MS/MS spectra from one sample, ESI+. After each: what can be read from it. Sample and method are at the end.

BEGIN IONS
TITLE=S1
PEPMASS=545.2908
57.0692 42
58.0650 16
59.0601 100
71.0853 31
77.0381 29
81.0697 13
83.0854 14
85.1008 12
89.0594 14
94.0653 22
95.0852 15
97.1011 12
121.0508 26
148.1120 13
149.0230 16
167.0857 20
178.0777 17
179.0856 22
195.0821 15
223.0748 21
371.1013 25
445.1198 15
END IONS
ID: Fragments with one fitting formula: 149.0230 C8H5O3+, 148.1120 C10H14N+, 97.1011 C7H13+, 95.0852 C7H11+, 94.0653 C6H8N+, 89.0594 C4H9O2+, 85.1008 C6H13+, 83.0854 C6H11+, 81.0697 C6H9+, 71.0853 C5H11+, 59.0601 C2H7N2+, 58.0650 C3H8N+. Often a marker: 149.0230 (phthalate); isomers are possible. Retention 1046 s.

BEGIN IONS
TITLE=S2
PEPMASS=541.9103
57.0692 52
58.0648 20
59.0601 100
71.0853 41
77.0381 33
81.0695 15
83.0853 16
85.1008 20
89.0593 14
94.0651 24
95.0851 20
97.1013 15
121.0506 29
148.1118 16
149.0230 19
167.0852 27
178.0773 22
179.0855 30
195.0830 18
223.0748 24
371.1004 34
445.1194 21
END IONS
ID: Fragments with one fitting formula: 149.0230 C8H5O3+, 148.1118 C10H14N+, 97.1013 C7H13+, 95.0851 C7H11+, 94.0651 C6H8N+, 89.0593 C4H9O2+, 85.1008 C6H13+, 83.0853 C6H11+, 81.0695 C6H9+, 71.0853 C5H11+, 59.0601 C2H7N2+, 58.0648 C3H8N+. Often a marker: 149.0230 (phthalate); isomers are possible. Retention 1049 s.

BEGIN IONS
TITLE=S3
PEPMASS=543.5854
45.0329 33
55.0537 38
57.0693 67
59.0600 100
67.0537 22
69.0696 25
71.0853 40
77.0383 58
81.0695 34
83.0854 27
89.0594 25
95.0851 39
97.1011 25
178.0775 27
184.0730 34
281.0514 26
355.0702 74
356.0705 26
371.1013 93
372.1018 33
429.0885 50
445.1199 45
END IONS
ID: Fragments with one fitting formula: 97.1011 C7H13+, 89.0594 C4H9O2+, 83.0854 C6H11+, 81.0695 C6H9+, 77.0383 C6H5+, 71.0853 C5H11+, 69.0696 C5H9+, 59.0600 C2H7N2+. Often a marker: 89.0594 (polyethylene glycol unit); isomers are possible. Retention 1050 s.

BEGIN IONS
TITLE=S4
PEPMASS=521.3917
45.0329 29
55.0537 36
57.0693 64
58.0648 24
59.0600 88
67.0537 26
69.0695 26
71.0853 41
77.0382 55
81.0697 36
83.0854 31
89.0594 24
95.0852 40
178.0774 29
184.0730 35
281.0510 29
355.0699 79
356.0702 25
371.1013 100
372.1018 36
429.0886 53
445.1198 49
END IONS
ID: Fragments with one fitting formula: 95.0852 C7H11+, 89.0594 C4H9O2+, 83.0854 C6H11+, 81.0697 C6H9+, 77.0382 C6H5+, 71.0853 C5H11+, 69.0695 C5H9+, 59.0600 C2H7N2+, 58.0648 C3H8N+. Often a marker: 89.0594 (polyethylene glycol unit); isomers are possible. Retention 1050 s.

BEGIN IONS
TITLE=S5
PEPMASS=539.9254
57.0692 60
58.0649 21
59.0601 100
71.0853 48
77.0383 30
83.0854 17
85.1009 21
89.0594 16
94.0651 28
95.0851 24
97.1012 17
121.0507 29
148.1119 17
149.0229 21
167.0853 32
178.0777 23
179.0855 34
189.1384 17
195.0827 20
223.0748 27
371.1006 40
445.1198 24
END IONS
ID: Fragments with one fitting formula: 148.1119 C10H14N+, 97.1012 C7H13+, 94.0651 C6H8N+, 89.0594 C4H9O2+, 85.1009 C6H13+, 83.0854 C6H11+, 77.0383 C6H5+, 71.0853 C5H11+, 59.0601 C2H7N2+, 58.0649 C3H8N+. Often a marker: 89.0594 (polyethylene glycol unit); isomers are possible. Retention 1052 s.

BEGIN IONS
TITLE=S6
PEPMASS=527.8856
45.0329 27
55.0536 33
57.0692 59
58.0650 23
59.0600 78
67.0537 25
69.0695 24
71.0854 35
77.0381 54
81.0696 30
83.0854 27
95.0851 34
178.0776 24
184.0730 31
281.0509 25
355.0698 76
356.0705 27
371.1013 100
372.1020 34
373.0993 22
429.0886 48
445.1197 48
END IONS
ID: Fragments with one fitting formula: 83.0854 C6H11+, 81.0696 C6H9+, 71.0854 C5H11+, 69.0695 C5H9+, 59.0600 C2H7N2+, 58.0650 C3H8N+. Retention 1054 s.

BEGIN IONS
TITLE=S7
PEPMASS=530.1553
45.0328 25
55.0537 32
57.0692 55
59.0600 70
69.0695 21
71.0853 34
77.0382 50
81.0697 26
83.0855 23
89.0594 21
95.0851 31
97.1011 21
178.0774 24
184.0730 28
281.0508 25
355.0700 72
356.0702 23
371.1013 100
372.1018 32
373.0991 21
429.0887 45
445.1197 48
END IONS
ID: Fragments with one fitting formula: 97.1011 C7H13+, 89.0594 C4H9O2+, 83.0855 C6H11+, 81.0697 C6H9+, 77.0382 C6H5+, 71.0853 C5H11+, 69.0695 C5H9+, 59.0600 C2H7N2+. Often a marker: 89.0594 (polyethylene glycol unit); isomers are possible. Retention 1054 s.

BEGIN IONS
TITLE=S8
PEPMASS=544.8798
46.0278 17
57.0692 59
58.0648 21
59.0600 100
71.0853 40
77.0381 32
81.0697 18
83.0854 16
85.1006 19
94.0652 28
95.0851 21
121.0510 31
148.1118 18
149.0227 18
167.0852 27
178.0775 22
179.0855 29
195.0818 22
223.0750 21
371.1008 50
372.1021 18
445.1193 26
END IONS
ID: Fragments with one fitting formula: 148.1118 C10H14N+, 94.0652 C6H8N+, 83.0854 C6H11+, 81.0697 C6H9+, 71.0853 C5H11+, 59.0600 C2H7N2+, 58.0648 C3H8N+. Retention 1055 s.

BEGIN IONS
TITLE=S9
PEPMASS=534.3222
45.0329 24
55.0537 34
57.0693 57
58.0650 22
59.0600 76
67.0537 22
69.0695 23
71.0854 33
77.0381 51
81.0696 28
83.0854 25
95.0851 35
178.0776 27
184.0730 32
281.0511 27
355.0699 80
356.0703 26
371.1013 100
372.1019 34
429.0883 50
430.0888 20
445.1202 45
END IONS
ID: Fragments with one fitting formula: 83.0854 C6H11+, 81.0696 C6H9+, 71.0854 C5H11+, 69.0695 C5H9+, 59.0600 C2H7N2+, 58.0650 C3H8N+. Retention 1055 s.

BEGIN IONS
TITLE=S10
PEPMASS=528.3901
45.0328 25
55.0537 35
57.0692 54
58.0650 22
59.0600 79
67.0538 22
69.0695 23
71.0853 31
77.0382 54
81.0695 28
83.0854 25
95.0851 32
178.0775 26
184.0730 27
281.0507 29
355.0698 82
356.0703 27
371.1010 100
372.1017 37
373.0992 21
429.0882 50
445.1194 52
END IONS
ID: Fragments with one fitting formula: 83.0854 C6H11+, 81.0695 C6H9+, 77.0382 C6H5+, 71.0853 C5H11+, 69.0695 C5H9+, 59.0600 C2H7N2+, 58.0650 C3H8N+. Retention 1056 s.

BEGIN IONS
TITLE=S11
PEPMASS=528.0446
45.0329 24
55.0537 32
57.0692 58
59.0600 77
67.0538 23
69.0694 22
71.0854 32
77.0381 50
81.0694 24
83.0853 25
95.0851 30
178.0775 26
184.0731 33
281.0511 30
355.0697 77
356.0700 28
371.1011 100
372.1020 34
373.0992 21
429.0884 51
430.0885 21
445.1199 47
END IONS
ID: Fragments with one fitting formula: 83.0853 C6H11+, 71.0854 C5H11+, 59.0600 C2H7N2+. Retention 1057 s.

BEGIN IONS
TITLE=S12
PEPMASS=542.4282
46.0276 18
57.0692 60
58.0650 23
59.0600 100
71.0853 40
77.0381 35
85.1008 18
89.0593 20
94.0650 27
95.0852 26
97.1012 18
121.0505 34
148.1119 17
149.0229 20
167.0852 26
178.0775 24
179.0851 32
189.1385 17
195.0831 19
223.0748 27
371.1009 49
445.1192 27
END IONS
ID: Fragments with one fitting formula: 148.1119 C10H14N+, 97.1012 C7H13+, 95.0852 C7H11+, 94.0650 C6H8N+, 89.0593 C4H9O2+, 85.1008 C6H13+, 71.0853 C5H11+, 59.0600 C2H7N2+, 58.0650 C3H8N+. Often a marker: 89.0593 (polyethylene glycol unit); isomers are possible. Retention 1057 s.

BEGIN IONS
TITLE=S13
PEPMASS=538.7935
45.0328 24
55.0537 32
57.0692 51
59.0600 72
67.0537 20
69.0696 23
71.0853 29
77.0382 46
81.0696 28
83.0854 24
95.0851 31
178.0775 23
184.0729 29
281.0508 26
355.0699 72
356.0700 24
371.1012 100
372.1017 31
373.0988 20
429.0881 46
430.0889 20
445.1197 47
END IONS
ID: Fragments with one fitting formula: 83.0854 C6H11+, 81.0696 C6H9+, 77.0382 C6H5+, 71.0853 C5H11+, 69.0696 C5H9+, 59.0600 C2H7N2+. Retention 1057 s.

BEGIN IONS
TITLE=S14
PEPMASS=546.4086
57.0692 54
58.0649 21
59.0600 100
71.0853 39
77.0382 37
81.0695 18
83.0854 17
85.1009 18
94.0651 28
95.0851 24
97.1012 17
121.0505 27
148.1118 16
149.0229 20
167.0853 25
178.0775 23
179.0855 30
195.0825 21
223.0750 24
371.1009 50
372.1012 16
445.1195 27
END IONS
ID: Fragments with one fitting formula: 148.1118 C10H14N+, 97.1012 C7H13+, 94.0651 C6H8N+, 85.1009 C6H13+, 83.0854 C6H11+, 81.0695 C6H9+, 77.0382 C6H5+, 71.0853 C5H11+, 59.0600 C2H7N2+, 58.0649 C3H8N+. Retention 1058 s.

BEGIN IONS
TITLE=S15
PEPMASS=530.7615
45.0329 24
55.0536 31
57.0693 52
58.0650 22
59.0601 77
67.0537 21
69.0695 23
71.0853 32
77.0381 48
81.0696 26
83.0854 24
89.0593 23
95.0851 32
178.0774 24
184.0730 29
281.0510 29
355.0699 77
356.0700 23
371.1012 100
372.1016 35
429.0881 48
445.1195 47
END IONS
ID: Fragments with one fitting formula: 89.0593 C4H9O2+, 83.0854 C6H11+, 81.0696 C6H9+, 71.0853 C5H11+, 69.0695 C5H9+, 59.0601 C2H7N2+, 58.0650 C3H8N+. Often a marker: 89.0593 (polyethylene glycol unit); isomers are possible. Retention 1058 s.

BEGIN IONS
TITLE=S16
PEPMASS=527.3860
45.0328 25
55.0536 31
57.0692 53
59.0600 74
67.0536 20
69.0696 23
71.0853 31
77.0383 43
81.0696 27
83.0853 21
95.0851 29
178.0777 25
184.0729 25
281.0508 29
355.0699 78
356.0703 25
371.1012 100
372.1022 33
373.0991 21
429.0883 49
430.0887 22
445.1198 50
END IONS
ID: Fragments with one fitting formula: 95.0851 C7H11+, 83.0853 C6H11+, 81.0696 C6H9+, 77.0383 C6H5+, 71.0853 C5H11+, 69.0696 C5H9+, 59.0600 C2H7N2+. Retention 1059 s.

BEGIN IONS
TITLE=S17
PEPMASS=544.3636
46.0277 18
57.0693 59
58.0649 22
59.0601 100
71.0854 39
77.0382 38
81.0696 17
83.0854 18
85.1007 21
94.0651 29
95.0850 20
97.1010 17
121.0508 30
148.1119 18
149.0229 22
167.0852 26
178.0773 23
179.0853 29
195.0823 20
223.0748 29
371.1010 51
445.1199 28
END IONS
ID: Fragments with one fitting formula: 148.1119 C10H14N+, 97.1010 C7H13+, 94.0651 C6H8N+, 83.0854 C6H11+, 81.0696 C6H9+, 77.0382 C6H5+, 71.0854 C5H11+, 59.0601 C2H7N2+, 58.0649 C3H8N+. Retention 1059 s.

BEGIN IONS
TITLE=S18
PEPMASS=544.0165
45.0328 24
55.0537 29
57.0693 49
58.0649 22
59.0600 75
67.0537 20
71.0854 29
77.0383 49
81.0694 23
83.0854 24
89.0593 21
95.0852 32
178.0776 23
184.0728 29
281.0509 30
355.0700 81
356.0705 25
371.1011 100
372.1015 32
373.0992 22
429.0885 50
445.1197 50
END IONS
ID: Fragments with one fitting formula: 95.0852 C7H11+, 83.0854 C6H11+, 77.0383 C6H5+, 71.0854 C5H11+, 59.0600 C2H7N2+, 58.0649 C3H8N+. Retention 1060 s.

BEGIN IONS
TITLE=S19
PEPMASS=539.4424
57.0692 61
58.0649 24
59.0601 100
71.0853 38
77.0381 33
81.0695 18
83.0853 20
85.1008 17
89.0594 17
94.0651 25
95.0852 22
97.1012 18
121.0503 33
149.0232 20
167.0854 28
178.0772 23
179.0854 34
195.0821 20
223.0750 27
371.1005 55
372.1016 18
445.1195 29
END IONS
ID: Fragments with one fitting formula: 149.0232 C8H5O3+, 97.1012 C7H13+, 95.0852 C7H11+, 94.0651 C6H8N+, 89.0594 C4H9O2+, 85.1008 C6H13+, 83.0853 C6H11+, 81.0695 C6H9+, 71.0853 C5H11+, 59.0601 C2H7N2+, 58.0649 C3H8N+. Often a marker: 149.0232 (phthalate), 89.0594 (polyethylene glycol unit); isomers are possible. Retention 1060 s.

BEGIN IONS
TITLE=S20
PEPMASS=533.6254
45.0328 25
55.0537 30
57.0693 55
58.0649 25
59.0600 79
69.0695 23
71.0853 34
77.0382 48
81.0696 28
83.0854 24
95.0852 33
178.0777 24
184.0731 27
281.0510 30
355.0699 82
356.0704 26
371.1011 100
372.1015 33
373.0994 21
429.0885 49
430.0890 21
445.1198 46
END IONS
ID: Fragments with one fitting formula: 95.0852 C7H11+, 83.0854 C6H11+, 81.0696 C6H9+, 77.0382 C6H5+, 71.0853 C5H11+, 69.0695 C5H9+, 59.0600 C2H7N2+, 58.0649 C3H8N+. Retention 1060 s.

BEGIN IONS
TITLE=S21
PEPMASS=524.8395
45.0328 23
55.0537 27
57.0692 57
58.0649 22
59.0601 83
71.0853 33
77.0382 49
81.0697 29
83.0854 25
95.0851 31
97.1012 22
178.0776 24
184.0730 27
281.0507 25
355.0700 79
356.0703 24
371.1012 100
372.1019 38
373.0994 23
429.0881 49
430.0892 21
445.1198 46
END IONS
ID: Fragments with one fitting formula: 97.1012 C7H13+, 83.0854 C6H11+, 81.0697 C6H9+, 77.0382 C6H5+, 71.0853 C5H11+, 59.0601 C2H7N2+, 58.0649 C3H8N+. Retention 1062 s.

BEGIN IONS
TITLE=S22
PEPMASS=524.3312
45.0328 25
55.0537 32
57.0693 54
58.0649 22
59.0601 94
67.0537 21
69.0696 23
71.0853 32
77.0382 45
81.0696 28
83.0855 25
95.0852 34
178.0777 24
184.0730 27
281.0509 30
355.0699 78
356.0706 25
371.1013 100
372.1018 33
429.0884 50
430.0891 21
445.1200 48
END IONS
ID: Fragments with one fitting formula: 95.0852 C7H11+, 83.0855 C6H11+, 81.0696 C6H9+, 77.0382 C6H5+, 71.0853 C5H11+, 69.0696 C5H9+, 59.0601 C2H7N2+, 58.0649 C3H8N+. Retention 1063 s.

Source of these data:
Organism listed for the study: Water
Preparation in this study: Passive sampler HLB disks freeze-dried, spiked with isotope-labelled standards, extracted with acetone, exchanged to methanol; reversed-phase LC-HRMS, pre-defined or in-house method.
Sample metadata: material: drinking water passive sampler extract; method: pre-defined method, reversed-phase LC-HRMS
Keywords: Network
MassIVE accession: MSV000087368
